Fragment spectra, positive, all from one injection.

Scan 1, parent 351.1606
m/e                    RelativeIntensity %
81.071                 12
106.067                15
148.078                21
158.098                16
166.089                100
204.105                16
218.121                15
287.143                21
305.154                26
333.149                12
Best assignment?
Precursor loses H2O to 333.149, CH2O2 to 305.154, CH2O2 + H2O to 287.143. Formula: undetermined. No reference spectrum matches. Observed at 277 s.

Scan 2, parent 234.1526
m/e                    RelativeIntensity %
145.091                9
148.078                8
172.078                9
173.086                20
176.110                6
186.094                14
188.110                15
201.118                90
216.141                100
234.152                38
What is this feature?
Precursor loses H2O to 216.141, C2H6O to 188.110. Ranked ion formulas (unconfirmed): C11H24NO2S+ (score 0.68, explains 58%). If right, neutral C11H23NO2S, [M+H]+. If C11H24NO2S+: assigned ions: 216.141 C11H22NOS+, 188.110 C9H18NOS+, 186.094 C9H16NOS+, 176.110 C8H18NOS+, 172.078 C8H14NOS+, 148.078 C6H14NOS+. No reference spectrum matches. Observed at 278 s.

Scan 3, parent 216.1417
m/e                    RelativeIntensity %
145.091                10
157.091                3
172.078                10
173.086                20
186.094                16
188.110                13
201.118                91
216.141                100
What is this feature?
Precursor loses C2H4 to 188.110. Ranked ion formulas (unconfirmed): C11H22NOS+ (score 0.79, explains 62%). If right, neutral C11H21NOS, [M+H]+. If C11H22NOS+: main product ions: 188.110 C9H18NOS+, 186.094 C9H16NOS+. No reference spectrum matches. Observed at 281 s.

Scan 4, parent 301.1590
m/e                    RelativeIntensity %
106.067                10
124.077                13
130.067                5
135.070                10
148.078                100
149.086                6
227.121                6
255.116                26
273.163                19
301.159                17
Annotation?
Precursor loses CO to 273.163, C2H6O to 255.116. Formula: undetermined. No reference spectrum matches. Observed at 282 s.

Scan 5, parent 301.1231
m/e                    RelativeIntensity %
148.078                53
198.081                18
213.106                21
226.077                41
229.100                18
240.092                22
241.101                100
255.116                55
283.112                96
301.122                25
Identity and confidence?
Precursor loses H2O to 283.112, C2H4O2 to 241.101. Ranked ion formulas (unconfirmed): C21H17O2+ (score 0.75, explains 50%). If C21H17O2+: fragment formulas: 283.112 C21H15O+, 255.116 C20H15+, 241.101 C19H13+, 229.100 C18H13+. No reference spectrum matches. Observed at 284 s.

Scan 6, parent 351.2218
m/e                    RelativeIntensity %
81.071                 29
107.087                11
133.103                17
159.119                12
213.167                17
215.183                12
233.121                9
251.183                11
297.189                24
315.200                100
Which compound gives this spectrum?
Precursor loses 2 H2O to 315.200, 3 H2O to 297.189. Formula: undetermined. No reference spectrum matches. Observed at 284 s.

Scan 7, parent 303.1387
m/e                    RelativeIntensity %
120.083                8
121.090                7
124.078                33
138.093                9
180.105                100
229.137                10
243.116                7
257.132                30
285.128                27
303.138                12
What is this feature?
Precursor loses H2O to 285.128, CH2O2 to 257.132. Formula: undetermined. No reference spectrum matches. Observed at 288 s.

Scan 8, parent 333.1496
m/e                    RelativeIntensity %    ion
81.071                 16
93.071                 13
164.073                12
213.106                18
227.121                20
240.093                20                     C19H12+•
241.101                66                     C19H13+
255.116                100                    C20H15+
283.112                82                     C21H15O+
301.123                100                    C21H17O2+
Annotation?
Ion formula probably C22H21O3+. Observed at 288 s.

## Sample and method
Organism: Mus musculus
Mass spectrometer: Q Exactive
Study: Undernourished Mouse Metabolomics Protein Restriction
